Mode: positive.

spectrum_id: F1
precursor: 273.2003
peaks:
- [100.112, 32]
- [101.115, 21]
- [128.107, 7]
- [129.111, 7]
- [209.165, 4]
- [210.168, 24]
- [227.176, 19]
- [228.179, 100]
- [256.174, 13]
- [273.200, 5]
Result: Best ion formula, uncertain: C13H26N3O3+. What was isolated is the M+1 isotope of that ion. RT = 3.2 min

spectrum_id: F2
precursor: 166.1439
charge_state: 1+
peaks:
- [105.034, 20]
- [117.091, 63, "C6H13O2+ (loss of CH7NO)"]
- [120.089, 3]
- [124.076, 11]
- [131.107, 93, "C7H15O2+ (loss of H2O + NH3)"]
- [138.090, 3]
- [138.100, 6]
- [148.076, 5]
- [149.060, 4]
- [149.117, 100, "C7H17O3+ (loss of NH3)"]
Result: C7H20NO3+; most likely C7H16O3 as [M+NH4]+. No structure assigned. A better scan would help confirm this. Confidence 0.84. RT = 3.3 min

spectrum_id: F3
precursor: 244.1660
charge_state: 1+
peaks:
- [79.054, 13, "C6H7+"]
- [85.065, 97, "C5H9O+"]
- [107.086, 26, "C8H11+"]
- [109.065, 20, "C7H9O+"]
- [112.076, 15, "C6H10NO+"]
- [121.101, 20, "C9H13+"]
- [149.097, 30, "C10H13O+ (loss of CH9N3O2)"]
- [167.107, 100, "C10H15O2+ (loss of CH7N3O)"]
- [202.119, 37, "C8H16N3O3+ (loss of C3H6)"]
- [244.165, 88, "precursor"]
Result: Best ion formula, uncertain: C11H22N3O3+. Confidence 0.75. RT = 1.0 min

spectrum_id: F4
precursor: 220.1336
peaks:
- [97.029, 4, "C5H5O2+"]
- [99.044, 8, "C5H7O2+"]
- [111.044, 4, "C6H7O2+"]
- [113.060, 4, "C6H9O2+"]
- [125.060, 4, "C7H9O2+ (loss of C6H9N)"]
- [142.050, 4]
- [142.087, 7, "C7H12NO2+ (loss of C6H6)"]
- [184.097, 4]
- [202.107, 4]
- [220.133, 100, "precursor"]
Result: C13H18NO2+; most likely C13H17NO2 as [M+H]+. No structure assigned. Confidence 0.76. RT = 0.7 min

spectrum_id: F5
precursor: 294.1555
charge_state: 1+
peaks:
- [83.049, 32, "C5H7O+"]
- [85.029, 45, "C4H5O2+"]
- [99.044, 37, "C5H7O2+"]
- [111.044, 31, "C6H7O2+"]
- [135.044, 35, "C8H7O2+"]
- [162.078, 56]
- [244.118, 41, "C11H18NO5+ (loss of CH6O2)"]
- [262.129, 100, "C11H20NO6+ (loss of CH4O)"]
- [276.146, 88]
- [277.120, 31]
Result: C12H24NO7+; most likely C12H23NO7 as [M+H]+. No structure assigned. Confidence 0.70. RT = 0.7 min

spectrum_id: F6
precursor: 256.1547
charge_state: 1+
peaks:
- [89.060, 6, "C4H9O2+"]
- [97.029, 24, "C5H5O2+"]
- [111.044, 7, "C6H7O2+"]
- [141.055, 6, "C7H9O3+"]
- [155.118, 5]
- [171.065, 9, "C8H11O4+ (loss of C5H11N)"]
- [182.093, 6]
- [197.105, 14, "C10H15NO3+•"]
- [212.140, 16]
- [256.155, 100, "precursor"]
Result: Best ion formula, uncertain: C13H22NO4+. Confidence 0.54. RT = 0.7 min

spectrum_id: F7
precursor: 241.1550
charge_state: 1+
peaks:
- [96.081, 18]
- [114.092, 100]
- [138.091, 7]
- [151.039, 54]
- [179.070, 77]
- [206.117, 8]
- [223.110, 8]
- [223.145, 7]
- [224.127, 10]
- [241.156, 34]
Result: Ion formula C12H21N2O3+; adduct and structure open. RT = 2.2 min

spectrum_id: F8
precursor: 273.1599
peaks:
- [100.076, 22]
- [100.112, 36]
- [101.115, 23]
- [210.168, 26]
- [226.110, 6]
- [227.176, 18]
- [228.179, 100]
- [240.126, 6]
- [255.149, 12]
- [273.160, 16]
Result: Best ion formula, uncertain: C16H21N2O2+. A better scan would help confirm this. Much of the strong signal is not assigned to this ion. RT = 3.2 min

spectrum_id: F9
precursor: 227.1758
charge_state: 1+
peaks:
- [83.086, 4]
- [100.112, 100, "C6H14N+"]
- [152.071, 8]
- [157.098, 2]
- [183.962, 5]
- [209.094, 3]
- [209.165, 35, "C12H21N2O+ (loss of H2O)"]
- [210.076, 3]
- [227.176, 50, "precursor"]
Result: Tentatively 1,8-diazacyclotetradecane-2,7-dione, O=C1CCCCC(=O)NCCCCCCN1 (C12H22N2O2, [M+H]+). Confidence 0.62. RT = 1.0 min.
Chance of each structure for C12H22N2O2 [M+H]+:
  1,8-diazacyclotetradecane-2,7-dione, O=C1CCCCC(=O)NCCCCCCN1, p=62%
  none of these, p=38%

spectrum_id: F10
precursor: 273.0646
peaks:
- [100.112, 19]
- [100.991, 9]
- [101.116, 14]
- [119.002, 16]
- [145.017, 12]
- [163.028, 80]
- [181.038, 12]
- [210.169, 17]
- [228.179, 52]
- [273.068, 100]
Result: No annotation. RT = 3.6 min

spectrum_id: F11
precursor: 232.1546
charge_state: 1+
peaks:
- [86.097, 71, "C5H12N+"]
- [101.023, 22, "C4H5O3+"]
- [114.091, 92, "C6H12NO+"]
- [129.091, 25, "C7H13O2+"]
- [146.118, 55, "C7H16NO2+ (loss of C4H6O2)"]
- [151.112, 34, "C10H15O+ (loss of CH7NO3)"]
- [179.107, 23, "C11H15O2+ (loss of 2 H2O + NH3)"]
- [196.134, 43, "C11H18NO2+ (loss of 2 H2O)"]
- [197.118, 24, "C11H17O3+ (loss of H2O + NH3)"]
- [214.144, 100, "C11H20NO3+ (loss of H2O)"]
Result: Ion formula C11H22NO4+; adduct and structure open. A better scan would help confirm this. Confidence 0.95. RT = 4.1 min

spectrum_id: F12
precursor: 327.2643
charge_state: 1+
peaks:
- [98.984, 9]
- [100.112, 22, "C6H14N+"]
- [114.091, 15, "C6H12NO+"]
- [165.128, 5, "C11H17O+"]
- [168.175, 7, "C11H22N+"]
- [209.165, 4, "C12H21N2O+"]
- [259.202, 8, "C13H27N2O3+ (loss of C5H8)"]
- [292.191, 4]
- [310.131, 5]
- [327.265, 100, "precursor"]
Result: Best ion formula, uncertain: C18H35N2O3+. Confidence 0.53. RT = 4.6 min

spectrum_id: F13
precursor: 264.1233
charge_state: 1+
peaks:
- [113.060, 1, "C6H9O2+"]
- [160.112, 4, "C11H14N+"]
- [202.123, 1, "C13H16NO+ (loss of CH2O3)"]
- [218.119, 4]
- [222.113, 2, "C12H16NO3+ (loss of C2H2O)"]
- [228.138, 1]
- [246.088, 1]
- [246.112, 11, "C14H16NO3+ (loss of H2O)"]
- [247.109, 1]
- [264.124, 100, "precursor"]
Result: C14H18NO4+; most likely C14H17NO4 as [M+H]+. No structure assigned. Confidence 0.86. RT = 2.0 min

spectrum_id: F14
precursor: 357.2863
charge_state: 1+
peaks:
- [100.112, 20, "C6H14N+"]
- [114.092, 26, "C6H12NO+"]
- [209.165, 10, "C12H21N2O+"]
- [227.175, 13, "C12H23N2O2+"]
- [244.202, 6, "C12H26N3O2+"]
- [322.095, 10]
- [339.119, 9]
- [340.103, 11]
- [340.260, 8, "C18H34N3O3+ (loss of NH3)"]
- [357.286, 100, "precursor"]
Result: C18H37N4O3+; most likely C18H36N4O3 as [M+H]+. No structure assigned. Confidence 0.90. RT = 2.6 min

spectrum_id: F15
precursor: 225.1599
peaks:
- [81.070, 13, "C6H9+"]
- [98.097, 62, "C6H12N+"]
- [100.112, 7, "C6H14N+"]
- [114.091, 5, "C6H12NO+"]
- [143.118, 8, "C7H15N2O+ (loss of C5H6O)"]
- [151.075, 4, "C9H11O2+ (loss of C3H10N2)"]
- [207.115, 10]
- [207.150, 9, "C12H19N2O+ (loss of H2O)"]
- [208.096, 5]
- [225.160, 100, "precursor"]
Result: Ion formula C12H21N2O2+; adduct and structure open. A better scan would help confirm this. Confidence 0.95. RT = 2.8 min

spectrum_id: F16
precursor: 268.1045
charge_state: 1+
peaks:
- [136.062, 100, "C5H6N5+ protonated adenine"]
- [268.102, 11, "precursor"]
Result: [M+H]+ of C10H13N5O4, probably Adenosine, Nc1ncnc2c1ncn2C1OC(CO)C(O)C1O. A better scan would help confirm this. Confidence 0.70. RT = 0.9 min.
Chance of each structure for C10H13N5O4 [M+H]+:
  Adenosine, Nc1ncnc2c1ncn2C1OC(CO)C(O)C1O, p=70%
  none of these, p=30%

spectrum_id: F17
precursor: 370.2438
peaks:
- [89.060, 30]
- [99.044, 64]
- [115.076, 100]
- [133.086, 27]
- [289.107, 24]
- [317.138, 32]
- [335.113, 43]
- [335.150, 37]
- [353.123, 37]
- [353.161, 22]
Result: C16H36NO8+; most likely C16H32O8 as [M+NH4]+. No structure assigned. Much of the strong signal is not assigned to this ion. RT = 4.4 min

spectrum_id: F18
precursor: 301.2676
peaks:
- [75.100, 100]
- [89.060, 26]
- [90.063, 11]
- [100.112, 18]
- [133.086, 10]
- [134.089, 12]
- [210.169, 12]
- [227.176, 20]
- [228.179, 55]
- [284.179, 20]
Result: Fragments with one fitting formula: 100.112 C6H14N+, 89.060 C4H9O2+. RT = 3.1 min

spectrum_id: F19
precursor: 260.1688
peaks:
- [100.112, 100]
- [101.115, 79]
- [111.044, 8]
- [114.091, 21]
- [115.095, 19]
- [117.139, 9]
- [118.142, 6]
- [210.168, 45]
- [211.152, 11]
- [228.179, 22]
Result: Ion formula C12H23N2O4+; adduct and structure open. What was isolated is the M+1 isotope of that ion. RT = 3.1 min

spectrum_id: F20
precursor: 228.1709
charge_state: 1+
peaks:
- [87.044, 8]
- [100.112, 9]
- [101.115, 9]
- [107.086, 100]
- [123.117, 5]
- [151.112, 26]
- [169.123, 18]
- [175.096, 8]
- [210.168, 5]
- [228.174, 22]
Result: Tentative formulas, best first: C11H22N3O2+ 0.52. If C11H22N3O2+: assigned ions: 169.123 C10H17O2+, 151.112 C10H15O+, 123.117 C9H15+, 107.086 C8H11+, 100.112 C6H14N+, 87.044 C4H7O2+. RT = 1.9 min

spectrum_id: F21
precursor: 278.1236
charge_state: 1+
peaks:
- [98.060, 6, "C5H8NO+"]
- [124.076, 6, "C7H10NO+"]
- [142.086, 7, "C7H12NO2+"]
- [148.009, 6]
- [151.086, 5]
- [158.081, 100, "C7H12NO3+"]
- [232.134, 6]
- [243.087, 6, "C11H15O6+ (loss of H2O + NH3)"]
- [260.092, 7]
- [260.130, 8]
Result: C11H20NO7+; most likely C11H19NO7 as [M+H]+. No structure assigned. Class: Carboxylic acids and derivatives. Confidence 0.90. RT = 2.6 min

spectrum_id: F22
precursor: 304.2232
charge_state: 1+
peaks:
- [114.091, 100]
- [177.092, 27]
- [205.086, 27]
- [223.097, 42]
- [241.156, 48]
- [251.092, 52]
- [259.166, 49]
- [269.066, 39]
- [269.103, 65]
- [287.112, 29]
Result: Ion formula C14H30N3O4+; adduct and structure open. A better scan would help confirm this. RT = 2.9 min

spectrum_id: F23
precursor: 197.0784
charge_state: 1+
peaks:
- [83.049, 9, "C5H7O+"]
- [95.049, 9, "C6H7O+"]
- [123.081, 13, "C8H11O+ (loss of H3NaO3)"]
- [133.102, 9]
- [137.060, 17, "C8H9O2+ (loss of H5NaO2)"]
- [137.096, 13]
- [141.054, 9, "C7H9O3+ (loss of CH5NaO)"]
- [161.096, 10]
- [179.106, 19]
- [197.079, 100, "precursor"]
Result: C8H14NaO4+; most likely C8H14O4 as [M+Na]+. No structure assigned. Confidence 0.73. RT = 4.2 min

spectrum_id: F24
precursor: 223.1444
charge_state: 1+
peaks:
- [89.060, 100]
- [96.081, 32, "C6H10N+"]
- [103.076, 79, "C5H11O2+"]
- [113.107, 29, "C6H13N2+"]
- [149.023, 46]
- [163.112, 30, "C11H15O+ (loss of CH4N2O)"]
- [195.150, 92, "C11H19N2O+ (loss of CO)"]
- [205.097, 22]
- [205.133, 20, "C12H17N2O+ (loss of H2O)"]
- [223.146, 96, "precursor"]
Result: Best ion formula, uncertain: C12H19N2O2+. Confidence 0.72. RT = 3.3 min

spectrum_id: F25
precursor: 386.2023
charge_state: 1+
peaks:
- [89.060, 7, "C4H9O2+"]
- [103.039, 39, "C4H7O3+"]
- [103.075, 8, "C5H11O2+"]
- [117.055, 100, "C5H9O3+"]
- [127.075, 27, "C7H11O2+"]
- [133.086, 5, "C6H13O3+"]
- [161.081, 12, "C7H13O4+"]
- [351.107, 4]
- [351.145, 5]
- [351.201, 5]
Result: Best ion formula, uncertain: C15H32NO10+. Confidence 0.64. RT = 4.3 min

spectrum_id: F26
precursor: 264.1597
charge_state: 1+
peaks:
- [144.066, 18, "C6H10NO3+"]
- [190.072, 2]
- [214.108, 1]
- [218.081, 1]
- [218.118, 1]
- [236.092, 1]
- [246.113, 1]
- [246.152, 1]
- [264.160, 100, "precursor"]
Result: Best ion formula, uncertain: C15H22NO3+. A better scan would help confirm this. Confidence 0.87. RT = 1.3 min

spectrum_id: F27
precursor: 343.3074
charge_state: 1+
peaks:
- [83.086, 1]
- [85.029, 1]
- [100.112, 42, "C6H14N+"]
- [117.138, 2]
- [139.087, 2]
- [209.165, 18]
- [227.175, 7, "C12H23N2O2+"]
- [343.307, 100, "precursor"]
Result: Tentatively N,N'-bis(6-aminohexyl)hexanediamide, NCCCCCCNC(=O)CCCCC(=O)NCCCCCCN (C18H38N4O2, [M+H]+). Confidence 0.58. RT = 0.7 min.
Chance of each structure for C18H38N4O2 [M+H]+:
  N,N'-bis(6-aminohexyl)hexanediamide, NCCCCCCNC(=O)CCCCC(=O)NCCCCCCN, p=58%
  none of these, p=42%

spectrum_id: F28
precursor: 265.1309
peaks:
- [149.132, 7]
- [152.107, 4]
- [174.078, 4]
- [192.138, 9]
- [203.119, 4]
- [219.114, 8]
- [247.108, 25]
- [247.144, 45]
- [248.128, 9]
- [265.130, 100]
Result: Fragments with one fitting formula: 152.107 C9H14NO+, 149.132 C11H17+. RT = 3.0 min

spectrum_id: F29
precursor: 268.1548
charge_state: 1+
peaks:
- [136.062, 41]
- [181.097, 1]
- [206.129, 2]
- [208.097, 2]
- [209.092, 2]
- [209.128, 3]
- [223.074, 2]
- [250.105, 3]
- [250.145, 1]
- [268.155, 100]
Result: Best ion formula, uncertain: C14H22NO4+. A better scan would help confirm this. RT = 0.7 min

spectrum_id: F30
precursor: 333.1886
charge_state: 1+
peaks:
- [95.049, 3, "C6H7O+"]
- [97.065, 3, "C6H9O+"]
- [109.065, 3, "C7H9O+"]
- [171.116, 3, "C13H15+"]
- [191.107, 2, "C12H15O2+"]
- [287.129, 3]
- [301.118, 3]
- [315.125, 4]
- [315.163, 3]
- [333.187, 100, "precursor"]
Result: C14H30NaO7+; most likely C14H30O7 as [M+Na]+. No structure assigned. Another ion of the same compound would help confirm this. Confidence 0.93. RT = 4.3 min

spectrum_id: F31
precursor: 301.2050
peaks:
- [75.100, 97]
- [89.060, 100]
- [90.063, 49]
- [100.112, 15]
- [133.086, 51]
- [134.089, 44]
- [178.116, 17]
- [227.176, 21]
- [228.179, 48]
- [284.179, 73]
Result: Ion formula C12H30NO7+; adduct and structure open. What was isolated is the M+1 isotope of that ion. RT = 3.0 min

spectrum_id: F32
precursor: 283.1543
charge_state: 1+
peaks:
- [99.044, 41, "C5H7O2+"]
- [99.080, 21, "C6H11O+"]
- [177.091, 17, "C11H13O2+"]
- [203.107, 31, "C13H15O2+ (loss of C2H8O3)"]
- [205.122, 21, "C13H17O2+ (loss of C2H6O3)"]
- [221.117, 37, "C13H17O3+ (loss of C2H6O2)"]
- [247.133, 43, "C15H19O3+ (loss of 2 H2O)"]
- [265.109, 19]
- [265.144, 100, "C15H21O4+ (loss of H2O)"]
- [283.154, 87, "precursor"]
Result: C15H23O5+; most likely C15H22O5 as [M+H]+. No structure assigned. A better scan would help confirm this. Confidence 0.76. RT = 4.1 min.
Chance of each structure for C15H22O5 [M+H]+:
  CC1CCC2C(C)(C=O)OC3OC4(C)CCC1C32OO4, p=7%
  artemisinin, CC1CCC2C(C)C(=O)OC3OC4(C)CCC1C32OO4, p=6%
  CC1CCC2CC(=O)OC3(C)OC4(C)CCC1C23OO4, p=5%
  CCC1C(=O)OC2OC3(C)CCC4CCCC1C42OO3, p=4%
  3,4-dimethyl-5-carboxypropyl-2-furanpentanoic acid, Cc1c(CCCCC(=O)O)oc(CCCC(=O)O)c1C, p=3%
  none of these, p=75%

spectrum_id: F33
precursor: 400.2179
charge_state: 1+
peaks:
- [99.044, 43, "C5H7O2+"]
- [100.112, 31]
- [114.092, 100]
- [142.123, 65]
- [210.149, 85, "C12H20NO2+"]
- [269.186, 65]
- [347.112, 28]
- [347.150, 25]
- [365.123, 36]
- [365.161, 27]
Result: Best ion formula, uncertain: C16H34NO10+. A better scan would help confirm this. Confidence 0.88. RT = 4.6 min

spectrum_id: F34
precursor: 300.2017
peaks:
- [87.044, 3]
- [89.060, 53, "C4H9O2+"]
- [100.112, 33]
- [117.055, 10, "C5H9O3+"]
- [133.086, 35, "C6H13O3+"]
- [177.112, 9]
- [209.165, 23]
- [227.176, 100]
- [282.098, 5]
- [283.175, 28, "C12H27O7+ (loss of NH3)"]
Result: Ion formula C12H30NO7+; adduct and structure open. Class: Organooxygen compounds. Confidence 1.00. RT = 3.1 min

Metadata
Source given for the study: environmental samples
Instrument: Q Exactive
This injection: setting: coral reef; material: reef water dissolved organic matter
Title: Moorea2021 Diel PearlJam Recharge
